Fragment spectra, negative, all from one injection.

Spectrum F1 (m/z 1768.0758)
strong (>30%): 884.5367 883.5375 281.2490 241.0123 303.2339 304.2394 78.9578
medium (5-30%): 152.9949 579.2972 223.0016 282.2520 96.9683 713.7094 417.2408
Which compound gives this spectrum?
Composition C94H161O26P2-; not identified further. Likely class: Glycerophospholipids. This ion alone may not settle the call. Confidence 0.93. Observed at 240 s. Collision energy 30.
Peaks: 152.9949 = C3H6O5P-; 223.0016 = C6H8O7P-; 241.0123 = C6H10O8P-; 303.2339 = C20H31O2-; 304.2394 = C20H32O2-•; 417.2408 = C21H38O6P-

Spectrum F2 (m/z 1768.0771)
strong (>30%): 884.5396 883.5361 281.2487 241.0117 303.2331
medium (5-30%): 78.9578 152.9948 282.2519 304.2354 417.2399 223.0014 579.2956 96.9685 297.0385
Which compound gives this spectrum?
Composition C94H161O26P2-; not identified further. This ion alone may not settle the call. Observed at 242 s. Collision energy 30.

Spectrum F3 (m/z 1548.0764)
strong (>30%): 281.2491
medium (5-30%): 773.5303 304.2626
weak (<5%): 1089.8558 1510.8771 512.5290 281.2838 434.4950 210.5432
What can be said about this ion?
Tentative composition C84H157O20P2-. Observed at 253 s. Collision energy 30.

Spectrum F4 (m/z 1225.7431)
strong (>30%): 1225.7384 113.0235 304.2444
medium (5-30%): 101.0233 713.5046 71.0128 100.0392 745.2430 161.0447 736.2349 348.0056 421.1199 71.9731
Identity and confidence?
Tentative composition C60H109N2O23-. This scan alone may not settle the call. Observed at 261 s. Collision energy 30.

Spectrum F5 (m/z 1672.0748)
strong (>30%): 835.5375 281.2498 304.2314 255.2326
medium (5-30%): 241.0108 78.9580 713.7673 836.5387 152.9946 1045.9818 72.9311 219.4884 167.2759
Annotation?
Tentative composition C86H161O26P2-. This ion alone may not settle the call. Confidence 0.86. Observed at 261 s. Collision energy 30.
Peaks: 78.9580 = O3P-; 241.0108 = C6H10O8P-; 255.2326 = C16H31O2-

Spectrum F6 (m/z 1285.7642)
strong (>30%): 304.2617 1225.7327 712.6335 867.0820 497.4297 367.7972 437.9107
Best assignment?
Tentative composition C62H113N2O25-. This ion alone may not settle the call. Confidence 0.68. Observed at 262 s. Collision energy 30.
Peaks: 437.9107 = C3H4NO24-; 1225.7327 = C61H109O24- (loss of CH4N2O)

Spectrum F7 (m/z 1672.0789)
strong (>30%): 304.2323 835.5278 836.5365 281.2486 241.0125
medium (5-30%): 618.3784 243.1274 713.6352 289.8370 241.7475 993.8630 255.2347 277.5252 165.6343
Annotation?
Tentative composition C86H161O26P2-. This ion alone may not settle the call. Some main peaks are unassigned, so the spectrum may be mixed. Observed at 264 s. Collision energy 30.

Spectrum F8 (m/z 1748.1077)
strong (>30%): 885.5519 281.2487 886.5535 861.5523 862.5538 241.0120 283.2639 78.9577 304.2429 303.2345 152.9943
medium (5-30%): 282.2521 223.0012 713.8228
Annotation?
Tentative composition C92H165O26P2-. This ion alone may not settle the call. Some main peaks are unassigned, so the spectrum may be mixed. Observed at 264 s. Collision energy 30.

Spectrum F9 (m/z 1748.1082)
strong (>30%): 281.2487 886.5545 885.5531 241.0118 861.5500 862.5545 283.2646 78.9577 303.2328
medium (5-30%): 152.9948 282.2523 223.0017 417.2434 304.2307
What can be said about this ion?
Tentative composition C92H165O26P2-. This ion alone may not settle the call. Observed at 267 s. Collision energy 30.

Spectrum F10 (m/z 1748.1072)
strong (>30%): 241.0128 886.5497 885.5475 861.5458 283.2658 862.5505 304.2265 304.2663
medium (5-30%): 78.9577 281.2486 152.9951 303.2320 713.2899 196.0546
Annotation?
Tentative composition C92H165O26P2-. This ion alone may not settle the call. Some main peaks are unassigned, so the spectrum may be mixed. Observed at 269 s. Collision energy 30.

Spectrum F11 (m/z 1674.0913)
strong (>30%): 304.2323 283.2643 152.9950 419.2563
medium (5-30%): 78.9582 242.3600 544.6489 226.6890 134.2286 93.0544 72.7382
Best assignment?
Probably PS 40:5, C46H80NO10P, as [2M-H]-. This ion alone may not settle the call. Confidence 0.86. Observed at 272 s. Collision energy 30.
Peaks: 78.9582 = O3P-; 283.2643 = C18H35O2-

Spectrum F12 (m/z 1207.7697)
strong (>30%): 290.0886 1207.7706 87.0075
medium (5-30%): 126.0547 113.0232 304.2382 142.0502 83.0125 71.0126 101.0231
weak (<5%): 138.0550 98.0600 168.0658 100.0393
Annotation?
Likely formula C61H112N2O21 ([M-H]-, ion C61H111N2O21-). This scan alone may not settle the call. Confidence 0.72. Observed at 284 s. Collision energy 30.
Ranked candidates for C61H112N2O21 [M-H]-: GM3 d18:1/20:0, CCCCCCCCCCCCCC=CC(O)C(COC1OC(CO)C(OC2OC(CO)C(O)C(OC3(C(=O)O)CC(O)C(NC(C)=O)C(C(O)C(O)CO)O3)C2O)C(O)C1O)NC(=O)CCCCCCCCCCCCCCCCCCC: 0.12; GM3 d20:0/18:1, CCCCCCC=CCCCCCCCCCC(=O)NC(COC1OC(CO)C(OC2OC(CO)C(O)C(OC3(C(=O)O)CC(O)C(NC(C)=O)C(C(O)C(O)CO)O3)C2O)C(O)C1O)C(O)CCCCCCCCCCCCCCCCC: 0.12; GM3 d20:1/18:0, CCCCCCCCCCCCCCCC=CC(O)C(COC1OC(CO)C(OC2OC(CO)C(O)C(OC3(C(=O)O)CC(O)C(NC(C)=O)C(C(O)C(O)CO)O3)C2O)C(O)C1O)NC(=O)CCCCCCCCCCCCCCCCC: 0.10; GM3 d18:0/20:1, CCCCCCCCC=CCCCCCCCCCC(=O)NC(COC1OC(CO)C(OC2OC(CO)C(O)C(OC3(C(=O)O)CC(O)C(NC(C)=O)C(C(O)C(O)CO)O3)C2O)C(O)C1O)C(O)CCCCCCCCCCCCCCC: 0.06; none of these: 0.60
Peaks: 138.0550 = C7H8NO2-; 142.0502 = C6H8NO3-; 290.0886 = C11H16NO8-; 1207.7706 = C61H111N2O21- (precursor)

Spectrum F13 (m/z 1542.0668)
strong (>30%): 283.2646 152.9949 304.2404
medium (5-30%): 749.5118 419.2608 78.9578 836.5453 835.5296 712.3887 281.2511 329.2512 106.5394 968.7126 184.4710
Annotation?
Probably PS O-36:3, C42H78NO9P, as [2M-H]-. This ion alone may not settle the call. Confidence 0.76. Observed at 284 s. Collision energy 30.
Peaks: 283.2646 = C18H35O2-

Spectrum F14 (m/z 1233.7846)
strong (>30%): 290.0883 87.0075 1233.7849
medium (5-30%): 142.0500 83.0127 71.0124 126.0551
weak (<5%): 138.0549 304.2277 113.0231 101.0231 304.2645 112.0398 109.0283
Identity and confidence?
[M-H]- of C63H114N2O21; a weak lead is GM3 d20:1/20:1, CCCCCCCCC=CCCCCCCCCCC(=O)NC(COC1OC(CO)C(OC2OC(CO)C(O)C(OC3(C(=O)O)CC(O)C(NC(C)=O)C(C(O)C(O)CO)O3)C2O)C(O)C1O)C(O)C=CCCCCCCCCCCCCCCC or something close to it. Likely class: Sphingolipids. This scan alone may not settle the call. Confidence 0.51. Observed at 285 s. Collision energy 30.
Ranked candidates for C63H114N2O21 [M-H]-: GM3 d20:1/20:1, CCCCCCCCC=CCCCCCCCCCC(=O)NC(COC1OC(CO)C(OC2OC(CO)C(O)C(OC3(C(=O)O)CC(O)C(NC(C)=O)C(C(O)C(O)CO)O3)C2O)C(O)C1O)C(O)C=CCCCCCCCCCCCCCCC: 0.10; GM3 d18:1/22:1, CCCCCCCCC=CCCCCCCCCCCCC(=O)NC(COC1OC(CO)C(OC2OC(CO)C(O)C(OC3(C(=O)O)CC(O)C(NC(C)=O)C(C(O)C(O)CO)O3)C2O)C(O)C1O)C(O)C=CCCCCCCCCCCCCC: 0.09; none of these: 0.81
Peaks: 126.0551 = C6H8NO2-; 142.0500 = C6H8NO3-; 290.0883 = C11H16NO8-; 304.2277 = C19H30NO2-; 304.2645 = C20H34NO-; 1233.7849 = C63H113N2O21- (precursor)

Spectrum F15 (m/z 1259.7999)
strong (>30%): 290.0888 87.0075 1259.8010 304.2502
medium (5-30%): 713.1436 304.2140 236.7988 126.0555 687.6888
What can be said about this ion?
Tentative composition C65H115N2O21-. Confidence 0.65. Observed at 288 s. Collision energy 30.
Peaks: 126.0555 = C6H8NO2-; 290.0888 = C11H16NO8-; 304.2140 = C15H30NO5-; 304.2502 = C16H34NO4-; 1259.8010 = C65H115N2O21- (precursor)

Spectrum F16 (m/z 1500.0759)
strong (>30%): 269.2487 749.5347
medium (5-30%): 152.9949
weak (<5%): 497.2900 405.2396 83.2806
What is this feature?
Composition C80H157O20P2-; not identified further. Likely class: Glycerophospholipids. This ion alone may not settle the call. Confidence 0.97. Observed at 299 s. Collision energy 30.
Peaks: 152.9949 = C3H6O5P-; 269.2487 = C17H33O2-

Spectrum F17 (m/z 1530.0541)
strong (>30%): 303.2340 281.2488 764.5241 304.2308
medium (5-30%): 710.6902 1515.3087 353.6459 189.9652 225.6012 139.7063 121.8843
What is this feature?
Composition C86H151N2O16P2-; not identified further. This ion alone may not settle the call. Observed at 301 s. Collision energy 30.

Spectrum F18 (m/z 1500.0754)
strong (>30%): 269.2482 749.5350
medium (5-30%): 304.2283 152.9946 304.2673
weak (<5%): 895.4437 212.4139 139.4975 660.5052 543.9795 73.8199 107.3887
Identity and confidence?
Composition C80H157O20P2-; not identified further. Likely class: Glycerophospholipids. This ion alone may not settle the call. Confidence 0.96. Observed at 301 s. Collision energy 30.
Peaks: 269.2482 = C17H33O2-

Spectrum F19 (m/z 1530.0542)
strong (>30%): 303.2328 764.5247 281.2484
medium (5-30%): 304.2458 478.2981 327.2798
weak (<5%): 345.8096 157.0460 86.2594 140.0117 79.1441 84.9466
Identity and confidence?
Composition C86H151N2O16P2-; not identified further. Likely class: Glycerophospholipids. This ion alone may not settle the call. Confidence 0.95. Observed at 303 s. Collision energy 30.
Peaks: 140.0117 = C2H7NO4P-; 157.0460 = C2H9N2O6-; 303.2328 = C20H31O2-; 327.2798 = C22H35N2-

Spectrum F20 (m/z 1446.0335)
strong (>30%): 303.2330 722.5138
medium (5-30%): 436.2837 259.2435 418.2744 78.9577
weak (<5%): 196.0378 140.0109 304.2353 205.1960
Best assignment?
Tentative composition C82H147N2O14P2-. Likely class: Glycerophospholipids. This ion alone may not settle the call. Confidence 0.87. Observed at 314 s. Collision energy 30.
Peaks: 259.2435 = C19H31-; 303.2330 = C20H31O2-

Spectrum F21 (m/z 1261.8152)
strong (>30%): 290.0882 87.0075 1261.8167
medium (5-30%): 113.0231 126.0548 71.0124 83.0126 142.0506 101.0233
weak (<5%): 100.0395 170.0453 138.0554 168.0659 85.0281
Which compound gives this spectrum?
Likely formula C65H118N2O21 ([M-H]-, ion C65H117N2O21-). Likely class: Sphingolipids. Confidence 0.88. Observed at 315 s. Collision energy 30.
Ranked candidates for C65H118N2O21 [M-H]-: GM3 d18:1/24:1, CCCCCCCCC=CCCCCCCCCCCCCCC(=O)NC(COC1OC(CO)C(OC2OC(CO)C(O)C(OC3(C(=O)O)CC(O)C(NC(C)=O)C(C(O)C(O)CO)O3)C2O)C(O)C1O)C(O)C=CCCCCCCCCCCCCC: 0.18; GM3 d20:1/22:1, CCCCCCCCC=CCCCCCCCCCCCC(=O)NC(COC1OC(CO)C(OC2OC(CO)C(O)C(OC3(C(=O)O)CC(O)C(NC(C)=O)C(C(O)C(O)CO)O3)C2O)C(O)C1O)C(O)C=CCCCCCCCCCCCCCCC: 0.12; CCCCCCC=CCCCCCCCCCC(=O)NC(COC1OC(CO)C(OC2OC(CO)C(O)C(OC3(C(=O)O)CC(O)C(NC(C)=O)C(C(O)C(O)CO)O3)C2O)C(O)C1O)C(O)C=CCCCCCCCCCCCCCCCCCCC: 0.04; none of these: 0.66
Peaks: 100.0395 = C4H6NO2-; 142.0506 = C6H8NO3-; 170.0453 = C7H8NO4-; 290.0882 = C11H16NO8-; 1261.8167 = C65H117N2O21- (precursor)

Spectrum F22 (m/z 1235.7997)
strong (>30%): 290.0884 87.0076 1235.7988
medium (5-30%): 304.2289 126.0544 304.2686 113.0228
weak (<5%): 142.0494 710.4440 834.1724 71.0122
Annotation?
Likely formula C63H116N2O21 ([M-H]-, ion C63H115N2O21-). Confidence 0.70. Observed at 316 s. Collision energy 30.
Peaks: 290.0884 = C11H16NO8-; 304.2289 = C19H30NO2-; 1235.7988 = C63H115N2O21- (precursor)

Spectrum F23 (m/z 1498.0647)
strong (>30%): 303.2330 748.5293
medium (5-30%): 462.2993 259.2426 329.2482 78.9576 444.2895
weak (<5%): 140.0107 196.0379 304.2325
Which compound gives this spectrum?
Tentative composition C86H151N2O14P2-. This ion alone may not settle the call. Confidence 0.84. Observed at 318 s. Collision energy 30.
Peaks: 196.0379 = C5H11NO5P-; 259.2426 = C19H31-; 303.2330 = C20H31O2-

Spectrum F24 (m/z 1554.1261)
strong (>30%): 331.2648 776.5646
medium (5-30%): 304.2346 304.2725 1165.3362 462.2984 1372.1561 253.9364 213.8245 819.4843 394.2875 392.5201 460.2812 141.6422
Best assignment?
Probably PE O-40:6, C45H80NO7P, as [2M-H]-. This ion alone may not settle the call. Confidence 0.83. Observed at 347 s. Collision energy 30.
Peaks: 331.2648 = C22H35O2-; 462.2984 = C23H45NO6P-

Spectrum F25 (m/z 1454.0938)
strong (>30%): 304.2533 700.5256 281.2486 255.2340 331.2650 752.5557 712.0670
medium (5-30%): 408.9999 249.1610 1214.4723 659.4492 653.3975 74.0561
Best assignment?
Probably PE O-36:3, C41H78NO7P, as [2M-H]-. This ion alone may not settle the call. Confidence 0.82. Observed at 349 s. Collision energy 30.
Peaks: 249.1610 = C14H21N2O2-; 255.2340 = C16H31O2-; 331.2650 = C22H35O2-

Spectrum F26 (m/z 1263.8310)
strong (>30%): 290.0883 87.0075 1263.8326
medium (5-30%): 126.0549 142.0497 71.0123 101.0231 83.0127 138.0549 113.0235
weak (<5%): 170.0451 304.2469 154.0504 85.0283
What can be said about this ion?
[M-H]- of C65H120N2O21; a weak lead is GM3 d20:1/22:0, CCCCCCCCCCCCCCCC=CC(O)C(COC1OC(CO)C(OC2OC(CO)C(O)C(OC3(C(=O)O)CC(O)C(NC(C)=O)C(C(O)C(O)CO)O3)C2O)C(O)C1O)NC(=O)CCCCCCCCCCCCCCCCCCCCC or something close to it. Likely class: Sphingolipids. This scan alone may not settle the call. Confidence 0.51. Observed at 349 s. Collision energy 30.
Ranked candidates for C65H120N2O21 [M-H]-: GM3 d18:1/24:0, CCCCCCCCCCCCCC=CC(O)C(COC1OC(CO)C(OC2OC(CO)C(O)C(OC3(C(=O)O)CC(O)C(NC(C)=O)C(C(O)C(O)CO)O3)C2O)C(O)C1O)NC(=O)CCCCCCCCCCCCCCCCCCCCCCC: 0.10; GM3 d20:1/22:0, CCCCCCCCCCCCCCCC=CC(O)C(COC1OC(CO)C(OC2OC(CO)C(O)C(OC3(C(=O)O)CC(O)C(NC(C)=O)C(C(O)C(O)CO)O3)C2O)C(O)C1O)NC(=O)CCCCCCCCCCCCCCCCCCCCC: 0.08; none of these: 0.82
Peaks: 113.0235 = C5H5O3-; 154.0504 = C7H8NO3-; 170.0451 = C7H8NO4-; 290.0883 = C11H16NO8-; 1263.8326 = C65H119N2O21- (precursor)

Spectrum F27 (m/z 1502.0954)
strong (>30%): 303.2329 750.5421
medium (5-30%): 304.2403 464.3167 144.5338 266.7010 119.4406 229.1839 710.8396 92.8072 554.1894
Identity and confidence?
Composition C86H155N2O14P2-; not identified further. Likely class: Glycerophospholipids. This ion alone may not settle the call. Confidence 0.96. Observed at 350 s. Collision energy 30.
Peaks: 303.2329 = C20H31O2-

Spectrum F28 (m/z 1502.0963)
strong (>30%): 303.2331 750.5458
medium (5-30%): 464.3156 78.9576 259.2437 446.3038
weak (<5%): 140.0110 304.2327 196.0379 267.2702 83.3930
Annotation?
Composition C86H155N2O14P2-; not identified further. Likely class: Glycerophospholipids. This ion alone may not settle the call. Confidence 0.95. Observed at 352 s. Collision energy 30.
Peaks: 259.2437 = C19H31-; 303.2331 = C20H31O2-; 446.3038 = C23H45NO5P-

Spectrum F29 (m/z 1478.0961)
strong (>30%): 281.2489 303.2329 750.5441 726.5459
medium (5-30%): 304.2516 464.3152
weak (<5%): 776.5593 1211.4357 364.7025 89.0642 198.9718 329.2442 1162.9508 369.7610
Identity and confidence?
Tentative composition C84H155N2O14P2-. This ion alone may not settle the call. Confidence 0.85. Observed at 353 s. Collision energy 30.
Peaks: 303.2329 = C20H31O2-; 304.2516 = C19H32N2O-•

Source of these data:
Sample origin: Homo sapiens
Mass spectrometer: Thermo Q Exactive HF hybrid Orbitrap
Method: reversed phase C18, negative mode
Treatment: fatty acid supplementation
Time: 12 days
Mass range: highmz
Material: iPSC-derived cardiomyocytes
Genotype: HADHA mutant
Study: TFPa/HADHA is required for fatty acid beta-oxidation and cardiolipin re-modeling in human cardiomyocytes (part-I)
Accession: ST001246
